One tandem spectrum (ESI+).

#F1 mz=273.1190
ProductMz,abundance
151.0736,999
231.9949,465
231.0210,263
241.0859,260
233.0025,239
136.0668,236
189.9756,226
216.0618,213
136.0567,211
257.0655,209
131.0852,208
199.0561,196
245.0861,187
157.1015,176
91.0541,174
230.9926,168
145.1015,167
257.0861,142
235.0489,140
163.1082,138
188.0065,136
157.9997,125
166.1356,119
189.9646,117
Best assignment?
By mass alone: 163.1082 C6H15N2O3+, 131.0852 C10H11+, 91.0541 C7H7+. Commonly read as 91.0541 (benzyl or tropylium), though other structures fit. No confident formula. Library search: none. Retention time: 3.6 min.

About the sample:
Organism or sample type: Lecanicillium psalliotae
Instrument: Xevo TQ MS
Medium: oats
Strain: H35
Study: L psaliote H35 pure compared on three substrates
